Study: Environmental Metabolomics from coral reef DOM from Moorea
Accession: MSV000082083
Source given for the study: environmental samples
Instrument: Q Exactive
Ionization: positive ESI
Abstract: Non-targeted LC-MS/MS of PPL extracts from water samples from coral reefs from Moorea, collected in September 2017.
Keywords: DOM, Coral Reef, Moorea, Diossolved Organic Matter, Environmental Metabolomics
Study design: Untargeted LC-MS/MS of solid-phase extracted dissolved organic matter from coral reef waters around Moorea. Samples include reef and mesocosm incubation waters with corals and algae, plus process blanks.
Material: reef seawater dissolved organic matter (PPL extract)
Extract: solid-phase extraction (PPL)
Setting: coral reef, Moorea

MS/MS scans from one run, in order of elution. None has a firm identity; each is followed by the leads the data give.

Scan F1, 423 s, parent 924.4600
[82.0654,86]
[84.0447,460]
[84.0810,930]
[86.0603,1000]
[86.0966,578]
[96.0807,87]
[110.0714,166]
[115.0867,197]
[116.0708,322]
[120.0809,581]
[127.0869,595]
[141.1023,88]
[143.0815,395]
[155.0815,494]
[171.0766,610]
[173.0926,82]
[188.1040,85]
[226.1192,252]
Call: Small ions: 173.0926 C7H13N2O3+, 171.0766 C7H11N2O3+, 155.0815 C7H11N2O2+, 143.0815 C6H11N2O2+, 141.1023 C7H13N2O+, 127.0869 C6H11N2O+, 120.0809 C8H10N+, 116.0708 C5H10NO2+, 115.0867 C5H11N2O+, 110.0714 C5H8N3+, 96.0807 C6H10N+, 86.0966 C5H12N+, 86.0603 C4H8NO+, 84.0810 C5H10N+, 84.0447 C4H6NO+, 82.0654 C5H8N+. Commonly read as 120.0809 (phenylalanine immonium), 110.0714 (histidine immonium), 86.0966 (leucine or isoleucine immonium), though other structures fit. No formula scored well. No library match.

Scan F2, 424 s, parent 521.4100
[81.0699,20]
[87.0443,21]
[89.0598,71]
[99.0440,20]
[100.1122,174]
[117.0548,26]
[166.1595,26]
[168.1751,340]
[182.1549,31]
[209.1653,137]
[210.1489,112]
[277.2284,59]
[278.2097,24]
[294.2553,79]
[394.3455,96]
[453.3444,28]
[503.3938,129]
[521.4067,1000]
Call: Small ions: 168.1751 C11H22N+, 166.1595 C11H20N+, 117.0548 C5H9O3+, 100.1122 C6H14N+, 99.0440 C5H7O2+, 89.0598 C4H9O2+, 87.0443 C4H7O2+, 81.0699 C6H9+. Commonly read as 89.0598 (polyethylene glycol unit), though other structures fit. No formula scored well. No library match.

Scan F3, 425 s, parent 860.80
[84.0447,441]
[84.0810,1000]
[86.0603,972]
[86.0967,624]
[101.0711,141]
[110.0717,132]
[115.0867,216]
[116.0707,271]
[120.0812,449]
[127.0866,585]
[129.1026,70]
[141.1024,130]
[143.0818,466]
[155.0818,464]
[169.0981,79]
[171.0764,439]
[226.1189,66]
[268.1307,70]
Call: Small ions: 171.0764 C7H11N2O3+, 155.0818 C7H11N2O2+, 143.0818 C6H11N2O2+, 141.1024 C7H13N2O+, 129.1026 C6H13N2O+, 127.0866 C6H11N2O+, 120.0812 C8H10N+, 116.0707 C5H10NO2+, 115.0867 C5H11N2O+, 110.0717 C5H8N3+, 101.0711 C4H9N2O+, 86.0967 C5H12N+, 86.0603 C4H8NO+, 84.0810 C5H10N+, 84.0447 C4H6NO+. Commonly read as 120.0812 (phenylalanine immonium), 86.0967 (leucine or isoleucine immonium), 84.0810 (lysine or pipecolate immonium), though other structures fit. No formula scored well. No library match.

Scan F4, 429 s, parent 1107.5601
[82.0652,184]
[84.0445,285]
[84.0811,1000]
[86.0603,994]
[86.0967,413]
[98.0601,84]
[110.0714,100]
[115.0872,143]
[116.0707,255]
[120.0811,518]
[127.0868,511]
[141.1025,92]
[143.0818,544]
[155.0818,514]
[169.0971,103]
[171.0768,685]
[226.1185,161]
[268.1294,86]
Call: Small ions: 171.0768 C7H11N2O3+, 169.0971 C8H13N2O2+, 155.0818 C7H11N2O2+, 143.0818 C6H11N2O2+, 141.1025 C7H13N2O+, 127.0868 C6H11N2O+, 120.0811 C8H10N+, 116.0707 C5H10NO2+, 115.0872 C5H11N2O+, 110.0714 C5H8N3+, 98.0601 C5H8NO+, 86.0967 C5H12N+, 86.0603 C4H8NO+, 84.0811 C5H10N+, 84.0445 C4H6NO+, 82.0652 C5H8N+. Commonly read as 120.0811 (phenylalanine immonium), 86.0967 (leucine or isoleucine immonium), 84.0811 (lysine or pipecolate immonium), though other structures fit. No formula scored well. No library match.

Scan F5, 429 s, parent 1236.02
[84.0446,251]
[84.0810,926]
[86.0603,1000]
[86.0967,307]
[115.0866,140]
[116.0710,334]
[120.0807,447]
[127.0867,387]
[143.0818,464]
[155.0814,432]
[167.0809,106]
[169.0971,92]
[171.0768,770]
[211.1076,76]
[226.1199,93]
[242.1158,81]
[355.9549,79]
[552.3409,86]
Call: Small ions: 171.0768 C7H11N2O3+, 155.0814 C7H11N2O2+, 143.0818 C6H11N2O2+, 127.0867 C6H11N2O+, 120.0807 C8H10N+, 116.0710 C5H10NO2+, 115.0866 C5H11N2O+, 86.0967 C5H12N+, 86.0603 C4H8NO+, 84.0810 C5H10N+, 84.0446 C4H6NO+. Commonly read as 120.0807 (phenylalanine immonium), 86.0967 (leucine or isoleucine immonium), 84.0810 (lysine or pipecolate immonium), though other structures fit. No formula scored well. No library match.

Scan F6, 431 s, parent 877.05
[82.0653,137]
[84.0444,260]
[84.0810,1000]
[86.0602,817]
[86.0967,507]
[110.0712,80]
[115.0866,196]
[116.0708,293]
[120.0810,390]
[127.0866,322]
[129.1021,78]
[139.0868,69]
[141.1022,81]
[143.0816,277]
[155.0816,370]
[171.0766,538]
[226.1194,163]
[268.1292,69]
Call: Small ions: 171.0766 C7H11N2O3+, 155.0816 C7H11N2O2+, 143.0816 C6H11N2O2+, 141.1022 C7H13N2O+, 139.0868 C7H11N2O+, 129.1021 C6H13N2O+, 127.0866 C6H11N2O+, 120.0810 C8H10N+, 116.0708 C5H10NO2+, 115.0866 C5H11N2O+, 110.0712 C5H8N3+, 86.0967 C5H12N+, 86.0602 C4H8NO+, 84.0810 C5H10N+, 84.0444 C4H6NO+, 82.0653 C5H8N+. Commonly read as 120.0810 (phenylalanine immonium), 86.0967 (leucine or isoleucine immonium), 84.0810 (lysine or pipecolate immonium), though other structures fit. No formula scored well. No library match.

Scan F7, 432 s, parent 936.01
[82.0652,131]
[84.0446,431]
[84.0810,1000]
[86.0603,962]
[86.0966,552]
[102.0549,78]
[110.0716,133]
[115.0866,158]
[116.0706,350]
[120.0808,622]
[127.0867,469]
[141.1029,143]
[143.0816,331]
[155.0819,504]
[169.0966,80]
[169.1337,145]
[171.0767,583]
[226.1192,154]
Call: Small ions: 171.0767 C7H11N2O3+, 169.1337 C9H17N2O+, 155.0819 C7H11N2O2+, 143.0816 C6H11N2O2+, 141.1029 C7H13N2O+, 127.0867 C6H11N2O+, 120.0808 C8H10N+, 116.0706 C5H10NO2+, 115.0866 C5H11N2O+, 110.0716 C5H8N3+, 102.0549 C4H8NO2+, 86.0966 C5H12N+, 86.0603 C4H8NO+, 84.0810 C5H10N+, 84.0446 C4H6NO+, 82.0652 C5H8N+. Commonly read as 120.0808 (phenylalanine immonium), 86.0966 (leucine or isoleucine immonium), 84.0810 (lysine or pipecolate immonium), though other structures fit. No formula scored well. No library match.

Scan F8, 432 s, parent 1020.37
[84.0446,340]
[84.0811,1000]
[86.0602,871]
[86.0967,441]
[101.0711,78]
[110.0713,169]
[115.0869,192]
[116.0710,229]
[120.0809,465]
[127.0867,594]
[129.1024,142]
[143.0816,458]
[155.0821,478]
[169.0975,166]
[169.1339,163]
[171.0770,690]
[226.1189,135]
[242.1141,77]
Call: Small ions: 171.0770 C7H11N2O3+, 169.1339 C9H17N2O+, 169.0975 C8H13N2O2+, 155.0821 C7H11N2O2+, 143.0816 C6H11N2O2+, 129.1024 C6H13N2O+, 127.0867 C6H11N2O+, 120.0809 C8H10N+, 116.0710 C5H10NO2+, 115.0869 C5H11N2O+, 110.0713 C5H8N3+, 101.0711 C4H9N2O+, 86.0967 C5H12N+, 86.0602 C4H8NO+, 84.0811 C5H10N+, 84.0446 C4H6NO+. Commonly read as 120.0809 (phenylalanine immonium), 110.0713 (histidine immonium), 86.0967 (leucine or isoleucine immonium), though other structures fit. No formula scored well. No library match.

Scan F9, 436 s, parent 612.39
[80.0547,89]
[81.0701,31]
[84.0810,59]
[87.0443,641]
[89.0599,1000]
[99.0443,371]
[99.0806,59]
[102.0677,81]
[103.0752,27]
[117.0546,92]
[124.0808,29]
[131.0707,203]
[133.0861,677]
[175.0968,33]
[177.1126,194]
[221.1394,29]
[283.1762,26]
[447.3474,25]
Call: Small ions: 133.0861 C6H13O3+, 131.0707 C6H11O3+, 117.0546 C5H9O3+, 99.0806 C6H11O+, 99.0443 C5H7O2+, 89.0599 C4H9O2+, 87.0443 C4H7O2+, 84.0810 C5H10N+. Commonly read as 133.0861 (polyethylene glycol unit), 89.0599 (polyethylene glycol unit), though other structures fit. No formula scored well. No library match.

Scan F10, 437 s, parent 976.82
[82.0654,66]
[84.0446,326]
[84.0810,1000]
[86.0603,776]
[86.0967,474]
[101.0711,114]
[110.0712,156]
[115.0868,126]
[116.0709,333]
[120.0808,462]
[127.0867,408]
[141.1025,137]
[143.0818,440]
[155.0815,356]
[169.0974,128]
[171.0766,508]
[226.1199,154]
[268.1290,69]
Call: Small ions: 171.0766 C7H11N2O3+, 169.0974 C8H13N2O2+, 155.0815 C7H11N2O2+, 143.0818 C6H11N2O2+, 141.1025 C7H13N2O+, 127.0867 C6H11N2O+, 120.0808 C8H10N+, 116.0709 C5H10NO2+, 115.0868 C5H11N2O+, 110.0712 C5H8N3+, 101.0711 C4H9N2O+, 86.0967 C5H12N+, 86.0603 C4H8NO+, 84.0810 C5H10N+, 84.0446 C4H6NO+, 82.0654 C5H8N+. Commonly read as 120.0808 (phenylalanine immonium), 110.0712 (histidine immonium), 86.0967 (leucine or isoleucine immonium), though other structures fit. No formula scored well. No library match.

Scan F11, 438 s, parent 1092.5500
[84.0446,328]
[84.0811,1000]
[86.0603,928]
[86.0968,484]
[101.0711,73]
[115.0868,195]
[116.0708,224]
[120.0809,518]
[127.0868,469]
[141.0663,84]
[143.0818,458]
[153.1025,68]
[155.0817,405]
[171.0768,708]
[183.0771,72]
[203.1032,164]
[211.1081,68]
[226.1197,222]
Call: Small ions: 171.0768 C7H11N2O3+, 155.0817 C7H11N2O2+, 153.1025 C8H13N2O+, 143.0818 C6H11N2O2+, 141.0663 C6H9N2O2+, 127.0868 C6H11N2O+, 120.0809 C8H10N+, 116.0708 C5H10NO2+, 115.0868 C5H11N2O+, 101.0711 C4H9N2O+, 86.0968 C5H12N+, 86.0603 C4H8NO+, 84.0811 C5H10N+, 84.0446 C4H6NO+. Commonly read as 120.0809 (phenylalanine immonium), 86.0968 (leucine or isoleucine immonium), 84.0811 (lysine or pipecolate immonium), though other structures fit. No formula scored well. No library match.

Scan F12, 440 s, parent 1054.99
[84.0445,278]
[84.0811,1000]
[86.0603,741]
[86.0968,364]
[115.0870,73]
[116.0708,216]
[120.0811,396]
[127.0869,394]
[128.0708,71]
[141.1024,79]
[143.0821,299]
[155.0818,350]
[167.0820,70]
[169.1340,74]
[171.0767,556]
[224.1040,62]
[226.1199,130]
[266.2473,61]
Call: Small ions: 171.0767 C7H11N2O3+, 169.1340 C9H17N2O+, 167.0820 C8H11N2O2+, 155.0818 C7H11N2O2+, 143.0821 C6H11N2O2+, 141.1024 C7H13N2O+, 128.0708 C6H10NO2+, 127.0869 C6H11N2O+, 120.0811 C8H10N+, 116.0708 C5H10NO2+, 115.0870 C5H11N2O+, 86.0968 C5H12N+, 86.0603 C4H8NO+, 84.0811 C5H10N+, 84.0445 C4H6NO+. Commonly read as 120.0811 (phenylalanine immonium), 86.0968 (leucine or isoleucine immonium), 84.0811 (lysine or pipecolate immonium), though other structures fit. No formula scored well. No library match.

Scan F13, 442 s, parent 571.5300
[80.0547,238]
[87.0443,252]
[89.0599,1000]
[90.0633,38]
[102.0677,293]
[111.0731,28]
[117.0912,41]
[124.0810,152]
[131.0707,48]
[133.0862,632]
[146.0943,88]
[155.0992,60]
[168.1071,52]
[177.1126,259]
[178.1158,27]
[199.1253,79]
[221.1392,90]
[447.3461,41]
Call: Small ions: 133.0862 C6H13O3+, 89.0599 C4H9O2+, 87.0443 C4H7O2+. Commonly read as 133.0862 (polyethylene glycol unit), 89.0599 (polyethylene glycol unit), though other structures fit. No formula scored well. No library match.

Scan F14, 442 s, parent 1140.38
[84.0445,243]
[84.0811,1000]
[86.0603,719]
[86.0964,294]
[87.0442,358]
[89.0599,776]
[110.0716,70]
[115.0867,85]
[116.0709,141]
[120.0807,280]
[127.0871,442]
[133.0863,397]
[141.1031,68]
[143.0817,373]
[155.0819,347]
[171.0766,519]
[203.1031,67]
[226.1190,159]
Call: Small ions: 171.0766 C7H11N2O3+, 155.0819 C7H11N2O2+, 143.0817 C6H11N2O2+, 141.1031 C7H13N2O+, 133.0863 C6H13O3+, 127.0871 C6H11N2O+, 120.0807 C8H10N+, 116.0709 C5H10NO2+, 115.0867 C5H11N2O+, 110.0716 C5H8N3+, 89.0599 C4H9O2+, 87.0442 C4H7O2+, 86.0964 C5H12N+, 86.0603 C4H8NO+, 84.0811 C5H10N+, 84.0445 C4H6NO+. Commonly read as 133.0863 (polyethylene glycol unit), 120.0807 (phenylalanine immonium), 89.0599 (polyethylene glycol unit), though other structures fit. No formula scored well. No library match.

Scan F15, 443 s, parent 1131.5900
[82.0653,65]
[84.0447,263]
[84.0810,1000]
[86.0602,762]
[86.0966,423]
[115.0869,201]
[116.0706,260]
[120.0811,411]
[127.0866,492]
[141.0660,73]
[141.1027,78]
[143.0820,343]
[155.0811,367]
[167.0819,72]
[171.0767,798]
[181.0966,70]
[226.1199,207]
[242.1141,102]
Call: Small ions: 171.0767 C7H11N2O3+, 167.0819 C8H11N2O2+, 143.0820 C6H11N2O2+, 141.1027 C7H13N2O+, 141.0660 C6H9N2O2+, 127.0866 C6H11N2O+, 120.0811 C8H10N+, 116.0706 C5H10NO2+, 115.0869 C5H11N2O+, 86.0966 C5H12N+, 86.0602 C4H8NO+, 84.0810 C5H10N+, 84.0447 C4H6NO+, 82.0653 C5H8N+. Commonly read as 120.0811 (phenylalanine immonium), 86.0966 (leucine or isoleucine immonium), 84.0810 (lysine or pipecolate immonium), though other structures fit. No formula scored well. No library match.

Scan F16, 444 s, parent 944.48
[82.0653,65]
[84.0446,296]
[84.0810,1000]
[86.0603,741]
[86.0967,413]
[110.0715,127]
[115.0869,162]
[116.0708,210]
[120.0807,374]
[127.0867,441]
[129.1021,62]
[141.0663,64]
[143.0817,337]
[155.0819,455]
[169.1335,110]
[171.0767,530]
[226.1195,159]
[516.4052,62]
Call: Small ions: 171.0767 C7H11N2O3+, 169.1335 C9H17N2O+, 155.0819 C7H11N2O2+, 143.0817 C6H11N2O2+, 141.0663 C6H9N2O2+, 127.0867 C6H11N2O+, 120.0807 C8H10N+, 116.0708 C5H10NO2+, 115.0869 C5H11N2O+, 110.0715 C5H8N3+, 86.0967 C5H12N+, 86.0603 C4H8NO+, 84.0810 C5H10N+, 84.0446 C4H6NO+, 82.0653 C5H8N+. Commonly read as 120.0807 (phenylalanine immonium), 86.0967 (leucine or isoleucine immonium), 84.0810 (lysine or pipecolate immonium), though other structures fit. No formula scored well. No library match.

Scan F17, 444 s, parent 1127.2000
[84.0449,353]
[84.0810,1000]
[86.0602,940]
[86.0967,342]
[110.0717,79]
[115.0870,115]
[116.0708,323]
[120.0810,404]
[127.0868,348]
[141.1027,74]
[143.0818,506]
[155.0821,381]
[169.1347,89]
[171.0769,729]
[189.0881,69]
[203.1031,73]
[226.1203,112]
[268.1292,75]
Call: Small ions: 171.0769 C7H11N2O3+, 155.0821 C7H11N2O2+, 143.0818 C6H11N2O2+, 141.1027 C7H13N2O+, 127.0868 C6H11N2O+, 120.0810 C8H10N+, 116.0708 C5H10NO2+, 115.0870 C5H11N2O+, 110.0717 C5H8N3+, 86.0967 C5H12N+, 86.0602 C4H8NO+, 84.0810 C5H10N+, 84.0449 C4H6NO+. Commonly read as 120.0810 (phenylalanine immonium), 86.0967 (leucine or isoleucine immonium), 84.0810 (lysine or pipecolate immonium), though other structures fit. No formula scored well. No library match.

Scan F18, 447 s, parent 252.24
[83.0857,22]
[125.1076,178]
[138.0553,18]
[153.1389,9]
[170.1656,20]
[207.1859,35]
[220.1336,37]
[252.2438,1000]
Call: No formula scored well. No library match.

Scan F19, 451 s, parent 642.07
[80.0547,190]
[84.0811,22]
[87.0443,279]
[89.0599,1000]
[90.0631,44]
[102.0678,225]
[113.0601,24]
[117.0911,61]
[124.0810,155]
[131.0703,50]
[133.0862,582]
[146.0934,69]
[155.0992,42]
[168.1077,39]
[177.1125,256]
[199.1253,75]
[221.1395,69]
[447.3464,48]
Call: Small ions: 133.0862 C6H13O3+, 117.0911 C6H13O2+, 89.0599 C4H9O2+, 87.0443 C4H7O2+. Commonly read as 133.0862 (polyethylene glycol unit), 89.0599 (polyethylene glycol unit), though other structures fit. No formula scored well. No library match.

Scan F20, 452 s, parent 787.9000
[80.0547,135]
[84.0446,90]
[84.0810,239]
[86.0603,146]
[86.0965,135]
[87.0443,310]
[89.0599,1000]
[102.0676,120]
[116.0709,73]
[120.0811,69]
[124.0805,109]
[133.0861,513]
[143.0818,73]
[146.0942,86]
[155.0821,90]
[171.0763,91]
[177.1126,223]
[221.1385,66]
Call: Small ions: 171.0763 C7H11N2O3+, 155.0821 C7H11N2O2+, 143.0818 C6H11N2O2+, 133.0861 C6H13O3+, 120.0811 C8H10N+, 116.0709 C5H10NO2+, 89.0599 C4H9O2+, 87.0443 C4H7O2+, 86.0965 C5H12N+, 86.0603 C4H8NO+, 84.0810 C5H10N+, 84.0446 C4H6NO+. Commonly read as 133.0861 (polyethylene glycol unit), 89.0599 (polyethylene glycol unit), 84.0810 (lysine or pipecolate immonium), though other structures fit. No formula scored well. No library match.

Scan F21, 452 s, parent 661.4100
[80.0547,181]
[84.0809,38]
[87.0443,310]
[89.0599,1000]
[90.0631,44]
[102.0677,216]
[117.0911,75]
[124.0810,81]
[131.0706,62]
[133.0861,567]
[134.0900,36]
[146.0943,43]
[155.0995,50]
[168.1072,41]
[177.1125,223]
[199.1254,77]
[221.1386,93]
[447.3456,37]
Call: Small ions: 133.0861 C6H13O3+, 131.0706 C6H11O3+, 117.0911 C6H13O2+, 89.0599 C4H9O2+, 87.0443 C4H7O2+. Commonly read as 133.0861 (polyethylene glycol unit), 89.0599 (polyethylene glycol unit), though other structures fit. No formula scored well. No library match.

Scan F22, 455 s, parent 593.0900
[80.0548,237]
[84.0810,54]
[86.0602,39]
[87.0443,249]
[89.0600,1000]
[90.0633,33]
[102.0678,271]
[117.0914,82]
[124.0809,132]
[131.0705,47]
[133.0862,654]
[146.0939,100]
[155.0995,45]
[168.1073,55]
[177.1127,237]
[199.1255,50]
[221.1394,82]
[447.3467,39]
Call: Small ions: 133.0862 C6H13O3+, 117.0914 C6H13O2+, 89.0600 C4H9O2+, 87.0443 C4H7O2+, 84.0810 C5H10N+. Commonly read as 133.0862 (polyethylene glycol unit), 89.0600 (polyethylene glycol unit), though other structures fit. No formula scored well. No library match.

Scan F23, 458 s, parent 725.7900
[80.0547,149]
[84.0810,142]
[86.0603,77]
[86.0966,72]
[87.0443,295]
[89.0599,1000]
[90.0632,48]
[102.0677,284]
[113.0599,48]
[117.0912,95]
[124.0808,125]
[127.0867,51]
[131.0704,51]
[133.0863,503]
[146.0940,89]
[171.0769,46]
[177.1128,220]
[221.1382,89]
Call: Small ions: 133.0863 C6H13O3+, 131.0704 C6H11O3+, 127.0867 C6H11N2O+, 117.0912 C6H13O2+, 89.0599 C4H9O2+, 87.0443 C4H7O2+, 86.0966 C5H12N+, 86.0603 C4H8NO+, 84.0810 C5H10N+. Commonly read as 133.0863 (polyethylene glycol unit), 89.0599 (polyethylene glycol unit), though other structures fit. No formula scored well. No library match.

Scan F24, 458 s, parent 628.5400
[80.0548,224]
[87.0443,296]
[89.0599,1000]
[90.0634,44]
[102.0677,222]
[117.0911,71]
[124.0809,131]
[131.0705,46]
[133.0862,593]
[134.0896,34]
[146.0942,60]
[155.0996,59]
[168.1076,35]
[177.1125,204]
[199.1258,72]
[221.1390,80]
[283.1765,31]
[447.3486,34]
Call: Small ions: 133.0862 C6H13O3+, 117.0911 C6H13O2+, 89.0599 C4H9O2+, 87.0443 C4H7O2+. Commonly read as 133.0862 (polyethylene glycol unit), 89.0599 (polyethylene glycol unit), though other structures fit. No formula scored well. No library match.

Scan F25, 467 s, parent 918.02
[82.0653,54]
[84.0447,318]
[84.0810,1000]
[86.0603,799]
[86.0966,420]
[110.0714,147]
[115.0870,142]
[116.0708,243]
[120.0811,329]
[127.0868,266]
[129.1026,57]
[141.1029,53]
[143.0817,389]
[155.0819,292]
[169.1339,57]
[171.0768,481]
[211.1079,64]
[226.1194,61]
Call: Small ions: 171.0768 C7H11N2O3+, 169.1339 C9H17N2O+, 155.0819 C7H11N2O2+, 143.0817 C6H11N2O2+, 141.1029 C7H13N2O+, 129.1026 C6H13N2O+, 127.0868 C6H11N2O+, 120.0811 C8H10N+, 116.0708 C5H10NO2+, 115.0870 C5H11N2O+, 110.0714 C5H8N3+, 86.0966 C5H12N+, 86.0603 C4H8NO+, 84.0810 C5H10N+, 84.0447 C4H6NO+, 82.0653 C5H8N+. Commonly read as 120.0811 (phenylalanine immonium), 86.0966 (leucine or isoleucine immonium), 84.0810 (lysine or pipecolate immonium), though other structures fit. No formula scored well. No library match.
